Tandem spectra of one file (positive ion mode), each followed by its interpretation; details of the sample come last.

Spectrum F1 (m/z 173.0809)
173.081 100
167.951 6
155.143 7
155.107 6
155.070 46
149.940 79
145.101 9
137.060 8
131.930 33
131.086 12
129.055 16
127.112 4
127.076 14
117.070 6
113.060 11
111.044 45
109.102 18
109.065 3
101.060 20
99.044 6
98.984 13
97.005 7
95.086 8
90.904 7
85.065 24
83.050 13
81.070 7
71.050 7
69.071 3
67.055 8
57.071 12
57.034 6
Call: Composition C8H13O4+; not identified further. Eluted at 514 s.
Assigned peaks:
173.081 precursor
155.070 C8H11O3+ (loss of H2O)
137.060 C8H9O2+ (loss of 2 H2O)
129.055 C6H9O3+ (loss of C2H4O)
127.076 C7H11O2+ (loss of CH2O2)
113.060 C6H9O2+ (loss of C2H4O2)
111.044 C6H7O2+ (loss of C2H6O2)
109.065 C7H9O+ (loss of CH2O2 + H2O)
101.060 C5H9O2+ (loss of C3H4O2)
99.044 C5H7O2+ (loss of C3H6O2)
95.086 C7H11+ (loss of CH2O4)
85.065 C5H9O+ (loss of C3H4O3)
83.050 C5H7O+ (loss of C3H6O3)
81.070 C6H9+ (loss of C2H4O4)
71.050 C4H7O+ (loss of C4H6O3)
69.071 C5H9+ (loss of C3H4O4)
67.055 C5H7+ (loss of C3H6O4)
57.071 C4H9+ (loss of C4H4O4)
57.034 C3H5O+ (loss of C5H8O3)

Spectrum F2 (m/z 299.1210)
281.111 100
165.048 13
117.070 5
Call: Neutral losses: H2O to 281.111. Candidate ion formulas, none certain: C17H19N2OS+, score 0.69. The first would be C17H18N2OS as [M+H]+. Under C17H19N2OS+: main product ions: 281.111 C17H17N2S+, 165.048 C8H9N2S+, 117.070 C9H9+. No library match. Eluted at 517 s.

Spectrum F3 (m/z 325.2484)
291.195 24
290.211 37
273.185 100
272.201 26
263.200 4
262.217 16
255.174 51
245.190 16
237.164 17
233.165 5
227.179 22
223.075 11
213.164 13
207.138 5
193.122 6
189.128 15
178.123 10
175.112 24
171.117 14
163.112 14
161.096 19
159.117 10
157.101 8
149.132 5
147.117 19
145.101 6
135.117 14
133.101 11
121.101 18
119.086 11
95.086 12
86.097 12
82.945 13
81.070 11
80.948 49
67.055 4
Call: Best ion formula, uncertain: C18H33N2O3+. This spectrum alone may not be enough to confirm it. Eluted at 517 s.
Assigned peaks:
290.211 C18H28NO2+ (loss of H2O + NH3)
272.201 C18H26NO+ (loss of 2 H2O + NH3)
262.217 C17H28NO+ (loss of CH5NO2)
245.190 C17H25O+ (loss of CH8N2O2)
227.179 C17H23+ (loss of CH10N2O3)
213.164 C16H21+ (loss of C2H12N2O3)
207.138 C13H19O2+ (loss of C5H14N2O)
193.122 C12H17O2+ (loss of C6H16N2O)
178.123 C11H16NO+ (loss of C7H17NO2)
175.112 C12H15O+ (loss of C6H18N2O2)
171.117 C13H15+ (loss of C5H18N2O3)
163.112 C11H15O+ (loss of C7H18N2O2)
161.096 C11H13O+ (loss of C7H20N2O2)
159.117 C12H15+ (loss of C6H18N2O3)
157.101 C12H13+ (loss of C6H20N2O3)
149.132 C11H17+ (loss of C7H16N2O3)
147.117 C11H15+ (loss of C7H18N2O3)
145.101 C11H13+ (loss of C7H20N2O3)
135.117 C10H15+ (loss of C8H18N2O3)
133.101 C10H13+ (loss of C8H20N2O3)
121.101 C9H13+
119.086 C9H11+
95.086 C7H11+
86.097 C5H12N+
81.070 C6H9+
67.055 C5H7+

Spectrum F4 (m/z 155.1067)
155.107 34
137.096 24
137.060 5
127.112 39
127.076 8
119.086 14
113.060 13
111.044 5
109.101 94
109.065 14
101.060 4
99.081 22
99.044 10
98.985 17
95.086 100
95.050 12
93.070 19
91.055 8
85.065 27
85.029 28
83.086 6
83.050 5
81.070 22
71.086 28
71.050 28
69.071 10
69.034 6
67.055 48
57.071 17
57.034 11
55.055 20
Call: Ion C9H15O2+, likely [M+H]+ of C9H14O2; structure open. Eluted at 520 s.
Structure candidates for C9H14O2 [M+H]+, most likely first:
5-pent-1-enyloxolan-2-one, CCCC=CC1CCC(=O)O1, p=11%
none of these, p=89%
Assigned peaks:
155.107 precursor
137.096 C9H13O+ (loss of H2O)
127.112 C8H15O+ (loss of CO)
127.076 C7H11O2+ (loss of C2H4)
119.086 C9H11+ (loss of 2 H2O)
113.060 C6H9O2+ (loss of C3H6)
111.044 C6H7O2+ (loss of C3H8)
109.101 C8H13+ (loss of CH2O2)
109.065 C7H9O+ (loss of C2H6O)
101.060 C5H9O2+ (loss of C4H6)
99.081 C6H11O+ (loss of C3H4O)
99.044 C5H7O2+ (loss of C4H8)
95.086 C7H11+ (loss of C2H4O2)
95.050 C6H7O+ (loss of C3H8O)
93.070 C7H9+ (loss of C2H6O2)
91.055 C7H7+ (loss of C2H8O2)
85.065 C5H9O+ (loss of C4H6O)
85.029 C4H5O2+ (loss of C5H10)
83.086 C6H11+ (loss of C3H4O2)
83.050 C5H7O+ (loss of C4H8O)
81.070 C6H9+ (loss of C3H6O2)
71.086 C5H11+ (loss of C4H4O2)
71.050 C4H7O+ (loss of C5H8O)
69.071 C5H9+ (loss of C4H6O2)
69.034 C4H5O+ (loss of C5H10O)
67.055 C5H7+ (loss of C4H8O2)
57.071 C4H9+ (loss of C5H6O2)
57.034 C3H5O+ (loss of C6H10O)
55.055 C4H7+ (loss of C5H8O2)

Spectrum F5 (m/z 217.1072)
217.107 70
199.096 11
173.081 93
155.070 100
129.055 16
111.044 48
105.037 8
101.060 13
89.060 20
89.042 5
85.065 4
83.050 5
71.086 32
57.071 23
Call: [M+H]+ of C10H16O5; a weak lead is Lactone G (AA-DEG), O=C1CCCCC(=O)OCCOCCO1 or something close to it. Eluted at 523 s.
Structure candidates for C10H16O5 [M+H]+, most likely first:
Lactone G (AA-DEG), O=C1CCCCC(=O)OCCOCCO1, p=30%
none of these, p=70%
Assigned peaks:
217.107 precursor
199.096 C10H15O4+ (loss of H2O)
173.081 C8H13O4+ (loss of C2H4O)
155.070 C8H11O3+ (loss of C2H6O2)
129.055 C6H9O3+ (loss of C4H8O2)
111.044 C6H7O2+ (loss of C4H10O3)
101.060 C5H9O2+ (loss of C5H8O3)
89.060 C4H9O2+ (loss of C6H8O3)
85.065 C5H9O+ (loss of C5H8O4)
83.050 C5H7O+ (loss of C5H10O4)
71.086 C5H11+ (loss of C5H6O5)
57.071 C4H9+ (loss of C6H8O5)

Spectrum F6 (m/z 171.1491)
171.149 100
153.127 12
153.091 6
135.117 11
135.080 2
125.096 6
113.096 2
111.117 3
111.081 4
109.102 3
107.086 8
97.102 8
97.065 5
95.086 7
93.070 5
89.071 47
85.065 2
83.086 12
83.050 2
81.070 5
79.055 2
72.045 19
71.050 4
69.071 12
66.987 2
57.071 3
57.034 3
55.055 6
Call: [M+H]+ of C9H18N2O; a weak lead is 3-Cyclohexyl-1,1-dimethylurea, CN(C)C(=O)NC1CCCCC1 or something close to it. Eluted at 523 s.
Structure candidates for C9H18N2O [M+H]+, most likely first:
3-Cyclohexyl-1,1-dimethylurea, CN(C)C(=O)NC1CCCCC1, p=28%
none of these, p=72%
Assigned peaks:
171.149 precursor
125.096 C8H13O+ (loss of CH6N2)
113.096 C7H13O+ (loss of C2H6N2)
111.117 C8H15+ (loss of CH4N2O)
111.081 C7H11O+ (loss of C2H8N2)
109.102 C8H13+ (loss of CH6N2O)
107.086 C8H11+ (loss of CH8N2O)
97.102 C7H13+ (loss of C2H6N2O)
97.065 C6H9O+ (loss of C3H10N2)
95.086 C7H11+ (loss of C2H8N2O)
93.070 C7H9+ (loss of C2H10N2O)
89.071 C3H9N2O+ (loss of C6H10)
85.065 C5H9O+ (loss of C4H10N2)
83.086 C6H11+ (loss of C3H8N2O)
83.050 C5H7O+ (loss of C4H12N2)
81.070 C6H9+ (loss of C3H10N2O)
79.055 C6H7+ (loss of C3H12N2O)
72.045 C3H6NO+ (loss of C6H13N)
71.050 C4H7O+ (loss of C5H12N2)
69.071 C5H9+ (loss of C4H10N2O)
57.071 C4H9+ (loss of C5H10N2O)
57.034 C3H5O+ (loss of C6H14N2)
55.055 C4H7+ (loss of C5H12N2O)

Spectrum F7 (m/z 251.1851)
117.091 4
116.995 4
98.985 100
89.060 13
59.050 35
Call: Ion C12H27O5+, likely [M+H]+ of C12H26O5; structure open. Much of the strong signal is not assigned to this ion. Eluted at 526 s.

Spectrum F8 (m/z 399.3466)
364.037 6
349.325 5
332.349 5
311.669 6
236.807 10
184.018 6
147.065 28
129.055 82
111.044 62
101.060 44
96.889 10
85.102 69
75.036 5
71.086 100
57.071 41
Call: Ion C24H47O4+, likely [M+H]+ of C24H46O4; structure open. Eluted at 527 s.
Structure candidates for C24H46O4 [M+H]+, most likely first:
bis(7-methyloctyl) hexanedioate, CC(C)CCCCCCOC(=O)CCCCC(=O)OCCCCCCC(C)C, p=16%
dinonyl hexanedioate, CCCCCCCCCOC(=O)CCCCC(=O)OCCCCCCCCC, p=3%
none of these, p=81%
Assigned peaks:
147.065 C6H11O4+
129.055 C6H9O3+
111.044 C6H7O2+
101.060 C5H9O2+
85.102 C6H13+
71.086 C5H11+
57.071 C4H9+

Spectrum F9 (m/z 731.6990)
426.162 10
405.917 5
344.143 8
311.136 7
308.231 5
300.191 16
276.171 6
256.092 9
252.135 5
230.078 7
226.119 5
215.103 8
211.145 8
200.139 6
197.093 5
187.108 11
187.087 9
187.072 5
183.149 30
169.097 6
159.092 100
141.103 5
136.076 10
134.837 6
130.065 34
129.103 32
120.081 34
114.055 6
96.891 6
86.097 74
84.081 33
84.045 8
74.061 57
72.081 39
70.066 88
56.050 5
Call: By mass alone: 169.097 C8H13N2O2+, 159.092 C10H11N2+, 141.103 C7H13N2O+, 130.065 C9H8N+, 129.103 C6H13N2O+, 120.081 C8H10N+, 114.055 C5H8NO2+, 86.097 C5H12N+, 84.081 C5H10N+, 84.045 C4H6NO+, 74.061 C3H8NO+, 72.081 C4H10N+. Possible markers: 159.092 (tryptophan immonium), 130.065 (indole methylene), 120.081 (phenylalanine immonium). No formula scored well. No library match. Eluted at 527 s.

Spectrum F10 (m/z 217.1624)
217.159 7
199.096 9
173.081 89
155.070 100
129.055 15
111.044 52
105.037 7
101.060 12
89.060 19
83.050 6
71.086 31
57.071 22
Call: By mass alone: 71.086 C5H11+. No formula scored well. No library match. Eluted at 527 s.

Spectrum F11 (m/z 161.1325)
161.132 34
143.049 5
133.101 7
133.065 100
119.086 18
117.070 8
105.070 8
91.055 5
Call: Composition C12H17+; not identified further. Eluted at 527 s.

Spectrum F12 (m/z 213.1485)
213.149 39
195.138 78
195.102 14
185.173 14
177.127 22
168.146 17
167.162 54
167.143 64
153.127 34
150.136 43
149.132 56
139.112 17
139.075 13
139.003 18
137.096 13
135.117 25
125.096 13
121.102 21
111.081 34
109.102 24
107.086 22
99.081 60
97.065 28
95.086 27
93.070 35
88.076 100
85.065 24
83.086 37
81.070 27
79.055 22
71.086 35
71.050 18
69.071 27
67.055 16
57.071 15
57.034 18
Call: Ion C12H21O3+, likely [M+H]+ of C12H20O3; structure open. Eluted at 533 s.
Assigned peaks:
213.149 precursor
195.138 C12H19O2+ (loss of H2O)
177.127 C12H17O+ (loss of 2 H2O)
167.143 C11H19O+ (loss of CH2O2)
153.127 C10H17O+ (loss of C2H4O2)
149.132 C11H17+ (loss of CH2O2 + H2O)
139.112 C9H15O+ (loss of C3H6O2)
139.075 C8H11O2+ (loss of C4H10O)
137.096 C9H13O+ (loss of C3H8O2)
135.117 C10H15+ (loss of C2H6O3)
125.096 C8H13O+ (loss of C4H8O2)
121.102 C9H13+ (loss of C3H8O3)
111.081 C7H11O+ (loss of C5H10O2)
109.102 C8H13+ (loss of C4H8O3)
107.086 C8H11+ (loss of C4H10O3)
99.081 C6H11O+ (loss of C6H10O2)
97.065 C6H9O+ (loss of C6H12O2)
95.086 C7H11+ (loss of C5H10O3)
93.070 C7H9+ (loss of C5H12O3)
85.065 C5H9O+ (loss of C7H12O2)
83.086 C6H11+ (loss of C6H10O3)
81.070 C6H9+ (loss of C6H12O3)
79.055 C6H7+ (loss of C6H14O3)
71.086 C5H11+ (loss of C7H10O3)
71.050 C4H7O+ (loss of C8H14O2)
69.071 C5H9+ (loss of C7H12O3)
67.055 C5H7+ (loss of C7H14O3)
57.071 C4H9+ (loss of C8H12O3)
57.034 C3H5O+ (loss of C9H16O2)

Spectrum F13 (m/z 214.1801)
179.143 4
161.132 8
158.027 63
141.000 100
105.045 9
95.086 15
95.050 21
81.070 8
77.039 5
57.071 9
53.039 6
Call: Composition C12H24NO2+; not identified further. Much of the strong signal is not assigned to this ion. Eluted at 534 s.

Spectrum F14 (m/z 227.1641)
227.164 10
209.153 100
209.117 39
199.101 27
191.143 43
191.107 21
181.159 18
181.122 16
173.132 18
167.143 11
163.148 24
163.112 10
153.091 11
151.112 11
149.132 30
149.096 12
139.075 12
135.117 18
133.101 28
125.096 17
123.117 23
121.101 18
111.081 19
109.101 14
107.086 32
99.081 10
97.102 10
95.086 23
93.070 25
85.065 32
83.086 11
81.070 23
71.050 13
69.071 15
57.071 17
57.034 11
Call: Ion C13H23O3+, likely [M+H]+ of C13H22O3; structure open. Eluted at 543 s.
Assigned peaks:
227.164 precursor
209.153 C13H21O2+ (loss of H2O)
191.143 C13H19O+ (loss of 2 H2O)
181.159 C12H21O+ (loss of CH2O2)
181.122 C11H17O2+ (loss of C2H6O)
173.132 C13H17+ (loss of 3 H2O)
167.143 C11H19O+ (loss of C2H4O2)
163.148 C12H19+ (loss of CH2O2 + H2O)
163.112 C11H15O+ (loss of C2H8O2)
153.091 C9H13O2+ (loss of C4H10O)
151.112 C10H15O+ (loss of C3H8O2)
149.132 C11H17+ (loss of C2H6O3)
149.096 C10H13O+ (loss of C3H10O2)
139.075 C8H11O2+ (loss of C5H12O)
135.117 C10H15+ (loss of C3H8O3)
133.101 C10H13+ (loss of C3H10O3)
125.096 C8H13O+ (loss of C5H10O2)
123.117 C9H15+ (loss of C4H8O3)
121.101 C9H13+ (loss of C4H10O3)
111.081 C7H11O+ (loss of C6H12O2)
109.101 C8H13+ (loss of C5H10O3)
107.086 C8H11+ (loss of C5H12O3)
99.081 C6H11O+ (loss of C7H12O2)
97.102 C7H13+ (loss of C6H10O3)
95.086 C7H11+ (loss of C6H12O3)
93.070 C7H9+ (loss of C6H14O3)
85.065 C5H9O+ (loss of C8H14O2)
83.086 C6H11+ (loss of C7H12O3)
81.070 C6H9+ (loss of C7H14O3)
71.050 C4H7O+ (loss of C9H16O2)
69.071 C5H9+ (loss of C8H14O3)
57.071 C4H9+ (loss of C9H14O3)
57.034 C3H5O+ (loss of C10H18O2)

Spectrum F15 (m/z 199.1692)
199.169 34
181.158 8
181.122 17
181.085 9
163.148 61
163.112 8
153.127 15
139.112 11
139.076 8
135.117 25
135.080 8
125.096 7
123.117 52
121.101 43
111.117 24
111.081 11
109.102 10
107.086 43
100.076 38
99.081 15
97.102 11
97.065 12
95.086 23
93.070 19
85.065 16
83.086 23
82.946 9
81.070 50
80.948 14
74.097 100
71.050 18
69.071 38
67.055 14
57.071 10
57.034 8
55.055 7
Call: Ion C12H23O2+, likely [M+H]+ of C12H22O2; structure open. Eluted at 543 s.
Assigned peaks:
199.169 precursor
181.158 C12H21O+ (loss of H2O)
163.148 C12H19+ (loss of 2 H2O)
153.127 C10H17O+ (loss of C2H6O)
139.112 C9H15O+ (loss of C3H8O)
135.117 C10H15+ (loss of C2H8O2)
125.096 C8H13O+ (loss of C4H10O)
123.117 C9H15+ (loss of C3H8O2)
121.101 C9H13+ (loss of C3H10O2)
111.117 C8H15+ (loss of C4H8O2)
111.081 C7H11O+ (loss of C5H12O)
109.102 C8H13+ (loss of C4H10O2)
107.086 C8H11+ (loss of C4H12O2)
99.081 C6H11O+ (loss of C6H12O)
97.102 C7H13+ (loss of C5H10O2)
97.065 C6H9O+ (loss of C6H14O)
95.086 C7H11+ (loss of C5H12O2)
93.070 C7H9+ (loss of C5H14O2)
85.065 C5H9O+ (loss of C7H14O)
83.086 C6H11+ (loss of C6H12O2)
81.070 C6H9+ (loss of C6H14O2)
71.050 C4H7O+ (loss of C8H16O)
69.071 C5H9+ (loss of C7H14O2)
67.055 C5H7+ (loss of C7H16O2)
57.071 C4H9+ (loss of C8H14O2)
57.034 C3H5O+ (loss of C9H18O)
55.055 C4H7+ (loss of C8H16O2)

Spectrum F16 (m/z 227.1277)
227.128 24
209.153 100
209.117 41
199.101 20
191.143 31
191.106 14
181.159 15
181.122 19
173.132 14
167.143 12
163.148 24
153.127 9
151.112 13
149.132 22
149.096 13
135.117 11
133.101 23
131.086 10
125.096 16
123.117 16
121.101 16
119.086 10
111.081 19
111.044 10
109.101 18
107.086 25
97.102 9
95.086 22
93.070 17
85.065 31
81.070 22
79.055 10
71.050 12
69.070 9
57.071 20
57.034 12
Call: Ion C12H19O4+, likely [M+H]+ of C12H18O4; structure open. Eluted at 544 s.
Assigned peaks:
227.128 precursor
209.117 C12H17O3+ (loss of H2O)
191.106 C12H15O2+ (loss of 2 H2O)
181.122 C11H17O2+ (loss of CH2O2)
153.127 C10H17O+ (loss of C2H2O3)
151.112 C10H15O+ (loss of C2H4O3)
149.132 C11H17+ (loss of CH2O4)
149.096 C10H13O+ (loss of C2H6O3)
135.117 C10H15+ (loss of C2H4O4)
133.101 C10H13+ (loss of C2H6O4)
131.086 C10H11+ (loss of C2H8O4)
125.096 C8H13O+ (loss of C4H6O3)
123.117 C9H15+ (loss of C3H4O4)
121.101 C9H13+ (loss of C3H6O4)
119.086 C9H11+ (loss of C3H8O4)
111.081 C7H11O+ (loss of C5H8O3)
111.044 C6H7O2+ (loss of C6H12O2)
109.101 C8H13+ (loss of C4H6O4)
107.086 C8H11+ (loss of C4H8O4)
97.102 C7H13+ (loss of C5H6O4)
95.086 C7H11+ (loss of C5H8O4)
93.070 C7H9+ (loss of C5H10O4)
85.065 C5H9O+ (loss of C7H10O3)
81.070 C6H9+ (loss of C6H10O4)
79.055 C6H7+ (loss of C6H12O4)
71.050 C4H7O+ (loss of C8H12O3)
69.070 C5H9+ (loss of C7H10O4)
57.071 C4H9+ (loss of C8H10O4)
57.034 C3H5O+ (loss of C9H14O3)

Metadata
Species named by the depositors: Bathymodiolus antarcticus|1684310
MS platform: Q Exactive
Preparation in this study: Gill filament tissue extracts analysed by UPLC-MS/MS on a Q Exactive.
Material: gill filament
Title: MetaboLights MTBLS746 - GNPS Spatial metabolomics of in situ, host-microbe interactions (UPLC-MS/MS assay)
